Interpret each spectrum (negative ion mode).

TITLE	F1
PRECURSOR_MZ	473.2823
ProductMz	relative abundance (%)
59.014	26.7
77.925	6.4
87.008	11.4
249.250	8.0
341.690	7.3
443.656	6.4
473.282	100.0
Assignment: Tentative formulas, best first: C28H42O4P-, score 0.16. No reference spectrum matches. The spectrum may be mixed. RT 595 s. Energy setting: 30.

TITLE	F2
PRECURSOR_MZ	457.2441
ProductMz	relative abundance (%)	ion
59.014	100.0	C2H3O2-
100.718	19.9
162.433	21.3
348.415	21.0
Assignment: Best ion formula, uncertain: C23H37O9-. This scan alone may not settle the call. Estimated probability 0.72. The spectrum may be mixed. RT 596 s. Energy setting: 30.

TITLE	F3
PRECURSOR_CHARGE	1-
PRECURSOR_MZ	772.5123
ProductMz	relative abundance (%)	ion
155.231	7.2
267.233	100.0	C17H31O2-
295.265	17.2	C19H35O2-
772.516	19.9	C41H75NO10P- precursor
Assignment: Best ion formula, uncertain: C41H75NO10P-. Class: Glycerophospholipids. This scan alone may not settle the call. Estimated probability 0.89. RT 597 s. Energy setting: 30.

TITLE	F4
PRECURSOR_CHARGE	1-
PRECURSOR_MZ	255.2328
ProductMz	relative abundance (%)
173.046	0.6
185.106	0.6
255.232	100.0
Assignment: Best ion formula, uncertain: C16H31O2-. This scan alone may not settle the call. RT 594 s. Energy setting: 30.

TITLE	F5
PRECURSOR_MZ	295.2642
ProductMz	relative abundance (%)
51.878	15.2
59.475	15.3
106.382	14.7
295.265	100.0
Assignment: Best ion formula, uncertain: C19H35O2-. This scan alone may not settle the call. The spectrum may be mixed. RT 596 s. Energy setting: 30.

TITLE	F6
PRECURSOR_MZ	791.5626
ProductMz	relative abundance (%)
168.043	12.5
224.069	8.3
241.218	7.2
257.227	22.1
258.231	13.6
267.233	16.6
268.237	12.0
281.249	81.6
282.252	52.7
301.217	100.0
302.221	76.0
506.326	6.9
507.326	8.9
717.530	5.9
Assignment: Composition C42H81NO10P-; not identified further. Class: Glycerophospholipids. What was isolated is the M+1 isotope of that ion. Estimated probability 0.96. The spectrum may be mixed. RT 596 s. Energy setting: 30.

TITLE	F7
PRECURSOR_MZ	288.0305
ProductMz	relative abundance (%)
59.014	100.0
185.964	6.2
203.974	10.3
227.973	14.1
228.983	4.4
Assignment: Tentative formulas, best first: C11H12Cl2N3O2-, score 0.09. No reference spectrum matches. The spectrum may be mixed. RT 597 s. Energy setting: 30.

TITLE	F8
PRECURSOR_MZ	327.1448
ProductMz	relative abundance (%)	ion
59.014	99.2	C2H3O2-
64.056	47.2
113.061	54.0	C6H9O2-
309.243	100.0
Assignment: Best ion formula, uncertain: C16H23O7-. Estimated probability 0.78. The spectrum may be mixed. RT 593 s. Energy setting: 30.

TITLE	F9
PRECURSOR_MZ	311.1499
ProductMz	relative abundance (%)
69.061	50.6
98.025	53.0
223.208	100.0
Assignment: Best ion formula, uncertain: C16H23O6-. Another ion of the same compound would help confirm this. The spectrum may be mixed. RT 593 s. Energy setting: 30.

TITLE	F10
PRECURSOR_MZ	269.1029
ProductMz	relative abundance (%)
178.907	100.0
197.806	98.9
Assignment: Best ion formula, uncertain: C13H17O6-. This scan alone may not settle the call. The spectrum may be mixed. RT 593 s. Energy setting: 30.

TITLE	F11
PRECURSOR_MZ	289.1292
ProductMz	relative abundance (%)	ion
56.062	7.9
57.034	13.2	C3H5O-
59.014	100.0	C2H3O2-
60.017	9.4
113.061	8.0	C6H9O2-
228.975	8.0
289.133	13.2
Assignment: Best ion formula, uncertain: C13H21O7-. Estimated probability 0.82. The spectrum may be mixed. RT 594 s. Energy setting: 30.

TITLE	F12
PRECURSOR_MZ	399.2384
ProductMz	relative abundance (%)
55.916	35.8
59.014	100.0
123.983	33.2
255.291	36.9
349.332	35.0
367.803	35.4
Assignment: Best ion formula, uncertain: C21H35O7-. Some main peaks are unassigned, so the spectrum may be mixed. The spectrum may be mixed. RT 593 s. Energy setting: 30.

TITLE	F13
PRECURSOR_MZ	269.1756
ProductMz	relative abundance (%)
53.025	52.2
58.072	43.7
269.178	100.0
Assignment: Composition C15H25O4-; not identified further. This scan alone may not settle the call. The spectrum may be mixed. RT 596 s. Energy setting: 30.

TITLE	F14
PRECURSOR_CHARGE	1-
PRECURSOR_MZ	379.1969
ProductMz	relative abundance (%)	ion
59.014	97.8	C2H3O2-
97.066	95.8	C6H9O-
195.884	87.2
224.064	100.0
Assignment: Best ion formula, uncertain: C17H31O9-. This scan alone may not settle the call. Estimated probability 0.83. RT 595 s. Energy setting: 30.

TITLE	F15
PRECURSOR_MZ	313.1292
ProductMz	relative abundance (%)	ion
57.034	27.0	C3H5O-
59.014	100.0	C2H3O2-
66.950	18.0
91.022	25.3
155.817	19.7
Assignment: Best ion formula, uncertain: C15H21O7-. This scan alone may not settle the call. Estimated probability 0.70. The spectrum may be mixed. RT 594 s. Energy setting: 30.

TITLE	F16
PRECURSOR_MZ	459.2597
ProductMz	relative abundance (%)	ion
59.014	100.0	C2H3O2-
87.009	21.5	C3H3O3-
116.979	18.7
132.009	18.6
172.865	17.5
294.888	20.9
372.790	18.2
Assignment: Best ion formula, uncertain: C23H39O9-. This scan alone may not settle the call. Estimated probability 0.83. The spectrum may be mixed. RT 596 s. Energy setting: 30.

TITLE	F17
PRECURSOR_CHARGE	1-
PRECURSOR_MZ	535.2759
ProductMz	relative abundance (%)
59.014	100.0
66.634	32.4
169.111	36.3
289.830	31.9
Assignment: Best ion formula, uncertain: C25H43O12-. Another ion of the same compound would help confirm this. Some main peaks are unassigned, so the spectrum may be mixed. The spectrum may be mixed. RT 596 s. Energy setting: 30.

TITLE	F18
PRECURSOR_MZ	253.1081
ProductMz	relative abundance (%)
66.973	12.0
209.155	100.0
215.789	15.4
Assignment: Best ion formula, uncertain: C13H17O5-. Another ion of the same compound would help confirm this. The spectrum may be mixed. RT 593 s. Energy setting: 30.

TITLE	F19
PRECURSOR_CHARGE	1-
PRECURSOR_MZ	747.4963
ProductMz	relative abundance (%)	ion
110.985	13.6	CH4O4P-
167.011	6.7	C4H8O5P-
203.181	4.2	C15H23-
257.227	18.4	C19H29-
295.264	68.8	C19H35O2-
295.307	4.1
296.271	5.5
297.244	4.1	C18H33O3-
301.217	100.0	C20H29O2-
302.221	7.7
463.286	10.4
Assignment: Tentatively CCC=CCC=CCC=CCC=CCC=CCCCC(=O)OC(COC(=O)CCCCCCCC=CCCCCCCCCC)COP(=O)(O)OC or a related isomer (C43H73O8P, [M-H]-). Class: Glycerophospholipids. Estimated probability 0.62. RT 594 s. Energy setting: 30.
Candidates for C43H73O8P [M-H]-, with the chance of each: 62% CCC=CCC=CCC=CCC=CCC=CCCCC(=O)OC(COC(=O)CCCCCCCC=CCCCCCCCCC)COP(=O)(O)OC; 4% CCC=CCC=CCC=CCC=CCCCCC(=O)OC(COC(=O)CCCCCCCCCC=CCC=CCCCCCC)COP(=O)(O)OC; 34% not listed

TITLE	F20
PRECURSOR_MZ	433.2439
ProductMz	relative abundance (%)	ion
59.014	100.0	C2H3O2-
143.072	21.0	C7H11O3-
244.975	34.2
252.748	19.6
Assignment: Best ion formula, uncertain: C21H37O9-. Another ion of the same compound would help confirm this. Estimated probability 0.84. The spectrum may be mixed. RT 596 s. Energy setting: 30.

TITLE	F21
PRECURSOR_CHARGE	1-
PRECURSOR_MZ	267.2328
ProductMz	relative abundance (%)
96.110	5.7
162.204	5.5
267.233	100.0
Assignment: Best ion formula, uncertain: C17H31O2-. Another ion of the same compound would help confirm this. RT 594 s. Energy setting: 30.

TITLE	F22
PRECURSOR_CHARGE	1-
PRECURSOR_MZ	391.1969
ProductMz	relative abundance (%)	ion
52.050	33.7
59.014	100.0	C2H3O2-
87.009	85.2	C3H3O3-
211.936	32.1
337.200	37.5
Assignment: Best ion formula, uncertain: C18H31O9-. Estimated probability 0.88. RT 595 s. Energy setting: 30.

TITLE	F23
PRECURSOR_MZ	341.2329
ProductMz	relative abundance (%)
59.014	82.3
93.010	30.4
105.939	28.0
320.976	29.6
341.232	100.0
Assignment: Composition C19H33O5-; not identified further. The spectrum may be mixed. RT 593 s. Energy setting: 30.

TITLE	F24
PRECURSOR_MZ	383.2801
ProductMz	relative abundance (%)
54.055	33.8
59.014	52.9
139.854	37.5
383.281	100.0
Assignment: Best ion formula, uncertain: C22H39O5-. The spectrum may be mixed. RT 597 s. Energy setting: 30.

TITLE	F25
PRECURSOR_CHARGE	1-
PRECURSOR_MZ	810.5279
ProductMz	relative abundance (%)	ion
100.921	11.2
124.876	10.3
269.249	43.9	C17H33O2-
277.220	8.7
303.233	100.0	C20H31O2-
304.237	19.2
422.232	9.9	C19H37NO7P-
460.841	10.5
810.528	15.1	C44H77NO10P- precursor
Assignment: Best ion formula, uncertain: C44H77NO10P-. Estimated probability 0.66. RT 595 s. Energy setting: 30.

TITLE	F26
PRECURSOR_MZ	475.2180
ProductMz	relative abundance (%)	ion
59.014	100.0	C2H3O2-
87.009	28.0	C3H3O3-
97.065	36.9	C6H9O-
113.061	34.9	C6H9O2-
127.090	29.4
294.815	26.3
426.849	25.6
Assignment: Best ion formula, uncertain: C22H35O11-. This scan alone may not settle the call. Estimated probability 0.88. The spectrum may be mixed. RT 595 s. Energy setting: 30.

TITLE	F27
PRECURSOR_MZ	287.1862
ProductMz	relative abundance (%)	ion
57.035	4.7	C3H5O-
59.014	100.0	C2H3O2-
87.009	6.2	C3H3O3-
99.045	4.3	C5H7O2-
203.973	7.9
227.974	12.9
287.185	5.7	C15H27O5- precursor
Assignment: Best ion formula, uncertain: C15H27O5-. Another ion of the same compound would help confirm this. Estimated probability 0.75. The spectrum may be mixed. RT 595 s. Energy setting: 30.

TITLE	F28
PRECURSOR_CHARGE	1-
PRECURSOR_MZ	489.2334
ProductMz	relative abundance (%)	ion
59.014	100.0	C2H3O2-
87.009	61.4	C3H3O3-
99.045	45.5	C5H7O2-
228.931	34.7
241.791	36.8
261.762	35.3
356.808	37.9
Assignment: Best ion formula, uncertain: C23H37O11-. This scan alone may not settle the call. Estimated probability 0.75. The spectrum may be mixed. RT 595 s. Energy setting: 30.

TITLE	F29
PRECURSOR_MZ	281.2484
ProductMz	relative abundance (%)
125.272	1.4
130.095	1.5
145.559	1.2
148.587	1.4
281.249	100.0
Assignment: Best ion formula, uncertain: C18H33O2-. May be an in-source fragment. RT 594 s. Energy setting: 30.

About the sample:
Source: Caenorhabditis elegans
MS platform: Thermo Orbitrap ID-X Tribrid
Material: whole worms (day 1 adults)
Method: negative mode lipidomics, C18
Time: day 1 adult
Medium: NGM plates with OP50, 51 mM NaCl
Genotype: wild type
This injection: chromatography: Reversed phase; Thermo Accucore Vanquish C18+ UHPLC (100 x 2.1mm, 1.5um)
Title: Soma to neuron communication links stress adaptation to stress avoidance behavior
